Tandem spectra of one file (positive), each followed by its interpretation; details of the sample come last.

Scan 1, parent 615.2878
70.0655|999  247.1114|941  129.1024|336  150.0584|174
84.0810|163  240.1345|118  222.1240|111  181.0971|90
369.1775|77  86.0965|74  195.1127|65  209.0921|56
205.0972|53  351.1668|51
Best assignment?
Small ions: 129.1024 C6H13N2O+, 86.0965 C5H12N+, 84.0810 C5H10N+, 70.0655 C4H8N+. No confident formula. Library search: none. Retention time: 1.2 min.

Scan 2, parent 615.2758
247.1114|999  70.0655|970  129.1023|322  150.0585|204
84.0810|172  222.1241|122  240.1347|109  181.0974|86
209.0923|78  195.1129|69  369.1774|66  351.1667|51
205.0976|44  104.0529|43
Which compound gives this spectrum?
Small ions: 129.1023 C6H13N2O+, 84.0810 C5H10N+, 70.0655 C4H8N+. No confident formula. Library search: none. Retention time: 1.3 min.

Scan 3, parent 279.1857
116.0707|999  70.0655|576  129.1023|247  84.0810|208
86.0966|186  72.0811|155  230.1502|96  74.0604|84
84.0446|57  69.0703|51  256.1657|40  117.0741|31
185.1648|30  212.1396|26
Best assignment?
Small ions: 116.0707 C5H10NO2+, 86.0966 C5H12N+, 84.0810 C5H10N+, 74.0604 C3H8NO+, 72.0811 C4H10N+, 70.0655 C4H8N+, 69.0703 C5H9+. No confident formula. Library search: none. Retention time: 1.4 min.

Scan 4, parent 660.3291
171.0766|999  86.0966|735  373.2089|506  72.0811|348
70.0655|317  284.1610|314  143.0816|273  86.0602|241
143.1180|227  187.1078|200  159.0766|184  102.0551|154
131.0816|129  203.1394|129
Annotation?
Small ions: 171.0766 C7H11N2O3+, 159.0766 C6H11N2O3+, 143.1180 C7H15N2O+, 143.0816 C6H11N2O2+, 131.0816 C5H11N2O2+, 102.0551 C4H8NO2+, 86.0966 C5H12N+, 86.0602 C4H8NO+, 72.0811 C4H10N+, 70.0655 C4H8N+. No confident formula. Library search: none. Retention time: 1.4 min.

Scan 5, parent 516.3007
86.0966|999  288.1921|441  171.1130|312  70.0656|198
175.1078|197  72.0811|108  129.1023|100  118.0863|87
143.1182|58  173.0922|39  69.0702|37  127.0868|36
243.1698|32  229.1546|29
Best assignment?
Small ions: 171.1130 C8H15N2O2+, 143.1182 C7H15N2O+, 129.1023 C6H13N2O+, 118.0863 C5H12NO2+, 86.0966 C5H12N+, 72.0811 C4H10N+, 70.0656 C4H8N+. No confident formula. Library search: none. Retention time: 1.7 min.

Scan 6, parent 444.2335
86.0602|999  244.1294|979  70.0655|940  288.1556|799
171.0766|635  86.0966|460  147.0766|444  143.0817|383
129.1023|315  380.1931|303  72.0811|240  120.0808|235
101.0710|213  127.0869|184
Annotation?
Small ions: 171.0766 C7H11N2O3+, 147.0766 C5H11N2O3+, 143.0817 C6H11N2O2+, 129.1023 C6H13N2O+, 127.0869 C6H11N2O+, 120.0808 C8H10N+, 101.0710 C4H9N2O+, 86.0966 C5H12N+, 86.0602 C4H8NO+, 72.0811 C4H10N+, 70.0655 C4H8N+. Ranked ion formulas (unconfirmed): C20H34N3O8+ (97% of fragment height). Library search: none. Retention time: 1.8 min.

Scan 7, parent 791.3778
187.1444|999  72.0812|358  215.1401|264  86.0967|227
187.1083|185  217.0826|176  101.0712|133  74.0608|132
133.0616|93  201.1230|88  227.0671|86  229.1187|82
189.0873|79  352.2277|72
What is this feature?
C32H55N8O15+; most likely C32H54N8O15 as [M+H]+. No structure assigned. Likely class: Carboxylic acids and derivatives. Confidence 0.90. Retention time: 2.2 min.
Peaks: 352.2277: C23H30NO2+; 215.1401: C10H19N2O3+; 201.1230: C9H17N2O3+; 189.0873: C7H13N2O4+; 187.1444: C9H19N2O2+; 187.1083: C8H15N2O3+; 133.0616: C4H9N2O3+; 101.0712: C4H9N2O+; 86.0967: C5H12N+; 74.0608: C3H8NO+; 72.0812: C4H10N+

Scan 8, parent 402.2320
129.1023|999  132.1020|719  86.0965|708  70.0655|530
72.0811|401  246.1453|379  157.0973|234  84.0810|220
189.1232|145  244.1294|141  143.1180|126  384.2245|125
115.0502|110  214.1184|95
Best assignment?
Small ions: 157.0973 C7H13N2O2+, 143.1180 C7H15N2O+, 115.0502 C4H7N2O2+, 86.0965 C5H12N+, 84.0810 C5H10N+, 72.0811 C4H10N+, 70.0655 C4H8N+. No confident formula. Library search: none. Retention time: 2.8 min.

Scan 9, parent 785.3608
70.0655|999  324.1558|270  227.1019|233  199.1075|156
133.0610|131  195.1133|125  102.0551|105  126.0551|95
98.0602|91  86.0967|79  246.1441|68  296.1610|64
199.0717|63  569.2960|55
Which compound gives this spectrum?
Small ions: 126.0551 C6H8NO2+, 102.0551 C4H8NO2+, 98.0602 C5H8NO+, 86.0967 C5H12N+, 70.0655 C4H8N+. No confident formula. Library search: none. Retention time: 3.0 min.

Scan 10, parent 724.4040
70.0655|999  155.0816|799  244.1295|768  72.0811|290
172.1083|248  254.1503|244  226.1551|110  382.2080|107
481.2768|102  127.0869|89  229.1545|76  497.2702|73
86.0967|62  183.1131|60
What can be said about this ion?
Small ions: 127.0869 C6H11N2O+, 86.0967 C5H12N+, 72.0811 C4H10N+, 70.0655 C4H8N+. No confident formula. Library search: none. Retention time: 4.3 min.

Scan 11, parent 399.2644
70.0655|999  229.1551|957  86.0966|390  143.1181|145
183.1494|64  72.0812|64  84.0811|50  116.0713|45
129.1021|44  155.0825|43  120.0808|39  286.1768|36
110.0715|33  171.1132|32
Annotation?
Ranked ion formulas (unconfirmed): C24H35N2O3+ (94% of fragment height). Top candidate: [M+H]+ of C24H34N2O3. If C24H35N2O3+: assigned ions: 229.1551 C11H21N2O3+, 183.1494 C10H19N2O+, 155.0825 C7H11N2O2+, 143.1181 C7H15N2O+, 129.1021 C6H13N2O+, 116.0713 C5H10NO2+, 86.0966 C5H12N+, 84.0811 C5H10N+, 72.0812 C4H10N+, 70.0655 C4H8N+. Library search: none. Retention time: 4.3 min.

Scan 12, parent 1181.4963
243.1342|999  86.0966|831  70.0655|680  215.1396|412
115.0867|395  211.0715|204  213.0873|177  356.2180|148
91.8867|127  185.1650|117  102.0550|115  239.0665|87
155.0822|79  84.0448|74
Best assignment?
Small ions: 115.0867 C5H11N2O+, 102.0550 C4H8NO2+, 86.0966 C5H12N+, 84.0448 C4H6NO+, 70.0655 C4H8N+. No confident formula. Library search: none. Retention time: 5.3 min.

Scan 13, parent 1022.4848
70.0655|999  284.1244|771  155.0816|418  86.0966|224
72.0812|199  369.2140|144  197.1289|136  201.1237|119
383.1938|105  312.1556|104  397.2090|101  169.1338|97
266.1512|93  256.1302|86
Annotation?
Small ions: 169.1338 C9H17N2O+, 86.0966 C5H12N+, 72.0812 C4H10N+, 70.0655 C4H8N+. No confident formula. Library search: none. Retention time: 5.6 min.

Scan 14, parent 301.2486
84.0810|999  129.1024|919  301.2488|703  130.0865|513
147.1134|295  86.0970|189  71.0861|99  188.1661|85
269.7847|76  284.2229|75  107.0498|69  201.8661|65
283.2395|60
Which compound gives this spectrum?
Tentatively Lys-C10:0, CCCCCCCCCC(=O)NC(CCCCN)C(=O)O (C16H32N2O3, [M+H]+). Confidence 0.64. Retention time: 6.6 min.
Structure candidates for C16H32N2O3 [M+H]+, most likely first: Lys-C10:0, CCCCCCCCCC(=O)NC(CCCCN)C(=O)O 0.64; something else 0.36
Peaks: 301.2488: precursor; 284.2229: C16H30NO3+ (NH3 lost); 283.2395: C16H31N2O2+ (H2O lost); 147.1134: C6H15N2O2+; 130.0865: C6H12NO2+; 129.1024: C6H13N2O+; 107.0498: C7H7O+; 86.0970: C5H12N+; 84.0810: C5H10N+; 71.0861: C5H11+

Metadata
Acquired on: Q Exactive
Preparation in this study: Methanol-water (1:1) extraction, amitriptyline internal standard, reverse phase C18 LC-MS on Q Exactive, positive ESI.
Sample: setting: anaerobic; time: 0 h; method: C18 reverse phase, positive ESI, Q Exactive; medium: diluted BHI; treatment: phloretin; extract: methanol-water (1:1); run type: medium control
Study: Bacteroides thetaiotaomicron
Tags: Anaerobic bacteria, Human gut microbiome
